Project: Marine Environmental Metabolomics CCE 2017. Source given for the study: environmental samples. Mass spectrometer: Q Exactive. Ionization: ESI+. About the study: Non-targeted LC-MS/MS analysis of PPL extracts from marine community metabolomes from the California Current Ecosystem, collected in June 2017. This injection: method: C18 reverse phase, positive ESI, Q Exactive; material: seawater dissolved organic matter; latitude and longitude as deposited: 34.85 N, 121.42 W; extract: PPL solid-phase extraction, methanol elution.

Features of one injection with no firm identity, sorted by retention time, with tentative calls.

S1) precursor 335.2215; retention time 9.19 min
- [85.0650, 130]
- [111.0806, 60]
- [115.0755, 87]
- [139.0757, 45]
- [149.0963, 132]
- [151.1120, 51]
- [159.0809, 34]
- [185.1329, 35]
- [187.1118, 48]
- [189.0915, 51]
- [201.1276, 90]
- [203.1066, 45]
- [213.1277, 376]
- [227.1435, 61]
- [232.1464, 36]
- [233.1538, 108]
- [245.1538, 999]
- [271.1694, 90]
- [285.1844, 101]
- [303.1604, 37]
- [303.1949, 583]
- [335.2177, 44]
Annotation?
Small ions: 151.1120 C10H15O+, 149.0963 C10H13O+, 115.0755 C6H11O2+, 111.0806 C7H11O+, 85.0650 C5H9O+.

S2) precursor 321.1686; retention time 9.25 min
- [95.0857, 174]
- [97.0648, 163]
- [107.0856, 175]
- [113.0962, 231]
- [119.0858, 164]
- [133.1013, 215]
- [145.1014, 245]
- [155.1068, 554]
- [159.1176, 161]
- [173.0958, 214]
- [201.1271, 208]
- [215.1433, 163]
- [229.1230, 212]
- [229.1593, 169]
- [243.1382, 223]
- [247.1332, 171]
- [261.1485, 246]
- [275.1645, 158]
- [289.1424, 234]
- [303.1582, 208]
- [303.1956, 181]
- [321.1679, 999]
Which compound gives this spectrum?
Small ions: 159.1176 C12H15+, 155.1068 C9H15O2+, 133.1013 C10H13+, 119.0858 C9H11+, 113.0962 C7H13O+, 107.0856 C8H11+, 97.0648 C6H9O+, 95.0857 C7H11+.

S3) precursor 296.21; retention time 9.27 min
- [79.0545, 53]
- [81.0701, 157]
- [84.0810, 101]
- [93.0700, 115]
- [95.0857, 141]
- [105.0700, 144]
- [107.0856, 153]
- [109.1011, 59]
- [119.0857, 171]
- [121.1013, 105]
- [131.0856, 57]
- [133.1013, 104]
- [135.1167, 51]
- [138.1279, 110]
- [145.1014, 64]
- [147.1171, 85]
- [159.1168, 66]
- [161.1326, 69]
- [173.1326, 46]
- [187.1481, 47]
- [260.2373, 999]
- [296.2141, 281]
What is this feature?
Small ions: 161.1326 C12H17+, 159.1168 C12H15+, 147.1171 C11H15+, 138.1279 C9H16N+, 135.1167 C10H15+, 133.1013 C10H13+, 131.0856 C10H11+, 121.1013 C9H13+, 119.0857 C9H11+, 109.1011 C8H13+, 107.0856 C8H11+, 105.0700 C8H9+, 95.0857 C7H11+, 93.0700 C7H9+, 84.0810 C5H10N+, 81.0701 C6H9+, 79.0545 C6H7+.

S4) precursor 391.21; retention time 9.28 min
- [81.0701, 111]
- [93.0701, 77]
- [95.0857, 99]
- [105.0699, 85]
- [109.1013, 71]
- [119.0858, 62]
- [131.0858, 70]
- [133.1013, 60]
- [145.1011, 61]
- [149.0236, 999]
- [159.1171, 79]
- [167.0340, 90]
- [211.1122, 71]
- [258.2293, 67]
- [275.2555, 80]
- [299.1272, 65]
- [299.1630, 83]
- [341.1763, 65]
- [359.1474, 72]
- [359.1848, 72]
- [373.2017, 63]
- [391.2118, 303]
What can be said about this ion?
Small ions: 159.1171 C12H15+, 133.1013 C10H13+, 131.0858 C10H11+, 119.0858 C9H11+, 109.1013 C8H13+, 105.0699 C8H9+, 95.0857 C7H11+, 93.0701 C7H9+, 81.0701 C6H9+.

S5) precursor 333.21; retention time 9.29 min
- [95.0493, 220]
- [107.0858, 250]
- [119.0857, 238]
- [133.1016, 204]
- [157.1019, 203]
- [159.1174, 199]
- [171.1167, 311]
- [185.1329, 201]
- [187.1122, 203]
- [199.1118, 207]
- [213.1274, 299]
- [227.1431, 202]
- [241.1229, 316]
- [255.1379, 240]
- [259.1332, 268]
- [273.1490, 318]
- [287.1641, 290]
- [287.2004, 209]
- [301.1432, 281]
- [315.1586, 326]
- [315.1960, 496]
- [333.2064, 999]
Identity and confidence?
Reads as calcium adduct ion (CaC16H36NOCl+). (p = 0.53)

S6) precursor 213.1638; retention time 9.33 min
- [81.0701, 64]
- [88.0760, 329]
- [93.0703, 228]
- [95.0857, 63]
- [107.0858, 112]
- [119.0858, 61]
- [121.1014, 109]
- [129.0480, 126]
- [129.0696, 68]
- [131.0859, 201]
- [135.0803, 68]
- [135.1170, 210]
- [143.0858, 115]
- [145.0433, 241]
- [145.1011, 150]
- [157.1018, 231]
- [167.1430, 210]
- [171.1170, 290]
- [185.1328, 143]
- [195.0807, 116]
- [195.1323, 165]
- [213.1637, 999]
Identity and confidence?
Small ions: 171.1170 C13H15+, 143.0858 C11H11+, 135.1170 C10H15+, 131.0859 C10H11+, 129.0696 C10H9+, 121.1014 C9H13+, 119.0858 C9H11+, 107.0858 C8H11+, 95.0857 C7H11+, 93.0703 C7H9+, 81.0701 C6H9+.

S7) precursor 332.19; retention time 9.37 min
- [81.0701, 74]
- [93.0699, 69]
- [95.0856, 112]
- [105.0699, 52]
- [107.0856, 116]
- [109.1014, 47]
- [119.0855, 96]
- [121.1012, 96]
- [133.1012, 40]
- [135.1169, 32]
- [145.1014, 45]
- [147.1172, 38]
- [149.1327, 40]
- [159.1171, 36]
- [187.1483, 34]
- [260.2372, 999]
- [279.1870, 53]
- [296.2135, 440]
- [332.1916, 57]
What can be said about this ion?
Small ions: 121.1012 C9H13+, 119.0855 C9H11+, 107.0856 C8H11+, 105.0699 C8H9+, 95.0856 C7H11+, 93.0699 C7H9+, 81.0701 C6H9+.

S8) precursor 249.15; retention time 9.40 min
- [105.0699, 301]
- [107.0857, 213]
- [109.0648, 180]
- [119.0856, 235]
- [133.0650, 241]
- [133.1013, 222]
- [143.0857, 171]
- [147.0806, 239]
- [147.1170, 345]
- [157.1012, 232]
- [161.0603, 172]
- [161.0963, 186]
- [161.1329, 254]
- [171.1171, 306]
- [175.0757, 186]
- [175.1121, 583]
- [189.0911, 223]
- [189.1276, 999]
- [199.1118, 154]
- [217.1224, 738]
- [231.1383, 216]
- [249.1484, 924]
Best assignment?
Small ions: 171.1171 C13H15+, 161.1329 C12H17+, 147.1170 C11H15+, 143.0857 C11H11+, 133.1013 C10H13+, 119.0856 C9H11+, 109.0648 C7H9O+, 107.0857 C8H11+, 105.0699 C8H9+.

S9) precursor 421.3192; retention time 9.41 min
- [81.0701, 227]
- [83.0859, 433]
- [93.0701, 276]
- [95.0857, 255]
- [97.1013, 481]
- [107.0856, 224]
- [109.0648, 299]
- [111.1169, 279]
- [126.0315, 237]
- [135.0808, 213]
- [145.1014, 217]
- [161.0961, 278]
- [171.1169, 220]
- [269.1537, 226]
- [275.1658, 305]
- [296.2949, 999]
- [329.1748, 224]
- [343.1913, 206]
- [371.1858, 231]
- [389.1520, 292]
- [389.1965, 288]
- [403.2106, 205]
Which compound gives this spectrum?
Small ions: 171.1169 C13H15+, 135.0808 C9H11O+, 111.1169 C8H15+, 109.0648 C7H9O+, 107.0856 C8H11+, 97.1013 C7H13+, 95.0857 C7H11+, 93.0701 C7H9+, 83.0859 C6H11+, 81.0701 C6H9+.

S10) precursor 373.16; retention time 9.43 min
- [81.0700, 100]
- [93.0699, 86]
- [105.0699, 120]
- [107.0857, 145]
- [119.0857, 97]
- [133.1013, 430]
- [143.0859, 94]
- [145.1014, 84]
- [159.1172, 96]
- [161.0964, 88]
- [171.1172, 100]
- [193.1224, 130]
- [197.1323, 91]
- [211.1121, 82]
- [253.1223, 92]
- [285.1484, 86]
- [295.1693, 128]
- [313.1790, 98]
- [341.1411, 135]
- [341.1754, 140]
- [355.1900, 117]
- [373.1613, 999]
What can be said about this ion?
Small ions: 171.1172 C13H15+, 159.1172 C12H15+, 143.0859 C11H11+, 133.1013 C10H13+, 119.0857 C9H11+, 107.0857 C8H11+, 105.0699 C8H9+, 93.0699 C7H9+, 81.0700 C6H9+.

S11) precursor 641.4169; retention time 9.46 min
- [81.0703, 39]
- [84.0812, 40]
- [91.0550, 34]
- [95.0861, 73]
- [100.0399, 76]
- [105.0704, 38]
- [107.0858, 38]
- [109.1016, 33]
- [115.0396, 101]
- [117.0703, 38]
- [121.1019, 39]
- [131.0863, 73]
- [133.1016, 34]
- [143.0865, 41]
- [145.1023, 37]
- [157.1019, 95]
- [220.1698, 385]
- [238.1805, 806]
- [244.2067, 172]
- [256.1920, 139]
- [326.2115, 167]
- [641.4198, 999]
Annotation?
Small ions: 131.0863 C10H11+, 115.0396 C5H7O3+, 100.0399 C4H6NO2+, 95.0861 C7H11+.

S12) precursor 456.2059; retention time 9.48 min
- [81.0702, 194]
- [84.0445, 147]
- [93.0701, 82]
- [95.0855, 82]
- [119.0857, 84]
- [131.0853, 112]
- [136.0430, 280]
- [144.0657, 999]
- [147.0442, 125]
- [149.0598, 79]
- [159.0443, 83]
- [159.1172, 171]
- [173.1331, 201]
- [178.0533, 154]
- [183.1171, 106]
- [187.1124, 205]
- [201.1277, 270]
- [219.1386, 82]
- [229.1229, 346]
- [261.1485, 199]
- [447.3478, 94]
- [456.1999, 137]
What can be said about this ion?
Small ions: 173.1331 C13H17+, 159.1172 C12H15+, 144.0657 C6H10NO3+, 131.0853 C10H11+, 119.0857 C9H11+, 95.0855 C7H11+, 93.0701 C7H9+, 84.0445 C4H6NO+, 81.0702 C6H9+.

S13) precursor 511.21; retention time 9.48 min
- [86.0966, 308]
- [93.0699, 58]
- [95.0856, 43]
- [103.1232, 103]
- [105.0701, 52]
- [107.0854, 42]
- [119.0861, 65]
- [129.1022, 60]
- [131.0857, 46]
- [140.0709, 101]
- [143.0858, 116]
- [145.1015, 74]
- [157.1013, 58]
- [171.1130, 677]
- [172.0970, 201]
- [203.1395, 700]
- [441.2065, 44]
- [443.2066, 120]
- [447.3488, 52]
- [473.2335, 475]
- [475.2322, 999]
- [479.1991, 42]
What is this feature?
Small ions: 172.0970 C8H14NO3+, 171.1130 C8H15N2O2+, 143.0858 C11H11+, 140.0709 C7H10NO2+, 129.1022 C6H13N2O+, 119.0861 C9H11+, 105.0701 C8H9+, 103.1232 C5H15N2+, 93.0699 C7H9+, 86.0966 C5H12N+. Commonly read as 86.0966 (leucine or isoleucine immonium), though other structures fit.

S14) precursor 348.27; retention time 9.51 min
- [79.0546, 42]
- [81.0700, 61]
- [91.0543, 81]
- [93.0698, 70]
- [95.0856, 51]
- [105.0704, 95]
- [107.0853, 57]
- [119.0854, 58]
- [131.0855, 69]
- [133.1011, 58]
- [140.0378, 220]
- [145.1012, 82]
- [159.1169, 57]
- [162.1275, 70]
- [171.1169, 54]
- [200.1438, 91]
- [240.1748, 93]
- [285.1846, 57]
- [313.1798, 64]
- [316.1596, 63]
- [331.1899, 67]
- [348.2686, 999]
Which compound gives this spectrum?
Small ions: 171.1169 C13H15+, 162.1275 C11H16N+, 159.1169 C12H15+, 133.1011 C10H13+, 131.0855 C10H11+, 119.0854 C9H11+, 107.0853 C8H11+, 105.0704 C8H9+, 95.0856 C7H11+, 93.0698 C7H9+, 91.0543 C7H7+, 81.0700 C6H9+, 79.0546 C6H7+. Commonly read as 91.0543 (benzyl or tropylium), though other structures fit.

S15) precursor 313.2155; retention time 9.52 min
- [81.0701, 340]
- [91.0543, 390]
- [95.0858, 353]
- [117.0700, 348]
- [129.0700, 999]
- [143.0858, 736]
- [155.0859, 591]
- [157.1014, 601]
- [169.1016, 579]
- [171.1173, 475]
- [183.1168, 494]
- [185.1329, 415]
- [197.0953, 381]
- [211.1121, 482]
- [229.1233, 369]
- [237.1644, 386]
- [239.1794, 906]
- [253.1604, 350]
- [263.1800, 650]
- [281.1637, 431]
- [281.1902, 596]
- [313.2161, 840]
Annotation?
Small ions: 171.1173 C13H15+, 169.1016 C13H13+, 155.0859 C12H11+, 143.0858 C11H11+, 129.0700 C10H9+, 117.0700 C9H9+, 95.0858 C7H11+, 91.0543 C7H7+, 81.0701 C6H9+. Commonly read as 91.0543 (benzyl or tropylium), though other structures fit.

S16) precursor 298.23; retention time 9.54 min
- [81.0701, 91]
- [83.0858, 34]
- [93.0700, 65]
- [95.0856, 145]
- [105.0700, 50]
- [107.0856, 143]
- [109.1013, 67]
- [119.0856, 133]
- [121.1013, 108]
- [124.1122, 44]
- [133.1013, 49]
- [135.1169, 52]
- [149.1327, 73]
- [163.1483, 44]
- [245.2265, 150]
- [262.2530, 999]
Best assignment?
Small ions: 149.1327 C11H17+, 135.1169 C10H15+, 121.1013 C9H13+, 109.1013 C8H13+, 107.0856 C8H11+, 95.0856 C7H11+, 93.0700 C7H9+, 81.0701 C6H9+.

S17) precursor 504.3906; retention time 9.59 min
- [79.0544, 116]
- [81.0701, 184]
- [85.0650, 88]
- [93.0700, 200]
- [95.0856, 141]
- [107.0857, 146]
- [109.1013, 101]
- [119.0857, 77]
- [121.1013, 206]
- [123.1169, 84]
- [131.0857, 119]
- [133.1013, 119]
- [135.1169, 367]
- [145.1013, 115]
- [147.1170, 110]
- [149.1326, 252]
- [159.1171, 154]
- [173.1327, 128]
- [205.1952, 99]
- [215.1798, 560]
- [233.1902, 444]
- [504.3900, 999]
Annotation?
Small ions: 173.1327 C13H17+, 159.1171 C12H15+, 149.1326 C11H17+, 147.1170 C11H15+, 135.1169 C10H15+, 133.1013 C10H13+, 131.0857 C10H11+, 123.1169 C9H15+, 121.1013 C9H13+, 119.0857 C9H11+, 109.1013 C8H13+, 107.0857 C8H11+, 95.0856 C7H11+, 93.0700 C7H9+, 85.0650 C5H9O+, 81.0701 C6H9+, 79.0544 C6H7+.

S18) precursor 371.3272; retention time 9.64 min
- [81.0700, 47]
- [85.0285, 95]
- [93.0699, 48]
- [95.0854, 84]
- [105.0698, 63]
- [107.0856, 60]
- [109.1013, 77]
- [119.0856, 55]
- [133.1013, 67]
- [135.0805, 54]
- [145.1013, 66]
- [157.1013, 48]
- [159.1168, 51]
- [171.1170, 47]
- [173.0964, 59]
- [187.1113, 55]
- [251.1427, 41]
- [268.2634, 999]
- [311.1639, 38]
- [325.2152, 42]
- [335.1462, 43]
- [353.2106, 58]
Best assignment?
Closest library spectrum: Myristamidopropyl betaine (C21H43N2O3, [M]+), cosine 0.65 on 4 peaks; too weak to name it. Small ions: 159.1168 C12H15+, 135.0805 C9H11O+, 133.1013 C10H13+, 119.0856 C9H11+, 109.1013 C8H13+, 107.0856 C8H11+, 105.0698 C8H9+, 95.0854 C7H11+, 85.0285 C4H5O2+.

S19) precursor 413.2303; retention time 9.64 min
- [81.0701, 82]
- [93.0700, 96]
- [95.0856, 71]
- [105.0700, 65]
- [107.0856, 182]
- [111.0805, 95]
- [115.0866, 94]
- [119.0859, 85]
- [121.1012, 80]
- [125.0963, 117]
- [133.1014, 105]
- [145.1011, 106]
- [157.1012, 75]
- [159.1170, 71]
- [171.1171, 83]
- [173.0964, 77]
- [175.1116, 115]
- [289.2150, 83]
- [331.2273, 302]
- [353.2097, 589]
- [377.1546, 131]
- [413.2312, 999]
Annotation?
Small ions: 171.1171 C13H15+, 159.1170 C12H15+, 133.1014 C10H13+, 125.0963 C8H13O+, 121.1012 C9H13+, 119.0859 C9H11+, 115.0866 C5H11N2O+, 111.0805 C7H11O+, 107.0856 C8H11+, 105.0700 C8H9+, 95.0856 C7H11+, 93.0700 C7H9+, 81.0701 C6H9+.

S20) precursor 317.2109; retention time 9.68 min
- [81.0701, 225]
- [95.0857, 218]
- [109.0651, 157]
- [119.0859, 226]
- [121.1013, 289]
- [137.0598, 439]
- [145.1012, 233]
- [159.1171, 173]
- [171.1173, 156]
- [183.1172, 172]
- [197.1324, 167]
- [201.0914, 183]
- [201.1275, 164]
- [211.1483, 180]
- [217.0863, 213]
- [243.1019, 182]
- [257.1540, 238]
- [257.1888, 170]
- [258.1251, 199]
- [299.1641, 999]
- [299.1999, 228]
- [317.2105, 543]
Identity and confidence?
Small ions: 171.1173 C13H15+, 159.1171 C12H15+, 121.1013 C9H13+, 119.0859 C9H11+, 109.0651 C7H9O+, 95.0857 C7H11+, 81.0701 C6H9+.

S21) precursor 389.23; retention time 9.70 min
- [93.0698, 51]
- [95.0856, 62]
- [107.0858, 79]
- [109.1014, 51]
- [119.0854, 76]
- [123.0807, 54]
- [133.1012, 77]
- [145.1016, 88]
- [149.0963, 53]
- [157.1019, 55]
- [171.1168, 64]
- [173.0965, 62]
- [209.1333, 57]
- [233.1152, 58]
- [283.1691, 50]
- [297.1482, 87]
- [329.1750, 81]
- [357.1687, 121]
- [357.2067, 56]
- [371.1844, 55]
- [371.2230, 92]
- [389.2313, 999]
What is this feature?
Small ions: 171.1168 C13H15+, 149.0963 C10H13O+, 133.1012 C10H13+, 123.0807 C8H11O+, 119.0854 C9H11+, 109.1014 C8H13+, 107.0858 C8H11+, 95.0856 C7H11+, 93.0698 C7H9+.

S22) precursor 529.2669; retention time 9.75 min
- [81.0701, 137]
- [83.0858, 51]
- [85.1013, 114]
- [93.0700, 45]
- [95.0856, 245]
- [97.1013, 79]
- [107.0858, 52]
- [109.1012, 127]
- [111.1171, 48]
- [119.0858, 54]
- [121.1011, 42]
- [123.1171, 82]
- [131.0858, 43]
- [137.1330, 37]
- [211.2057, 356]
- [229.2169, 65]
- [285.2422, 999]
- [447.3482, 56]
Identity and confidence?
Small ions: 123.1171 C9H15+, 119.0858 C9H11+, 109.1012 C8H13+, 107.0858 C8H11+, 97.1013 C7H13+, 95.0856 C7H11+, 85.1013 C6H13+, 83.0858 C6H11+, 81.0701 C6H9+.
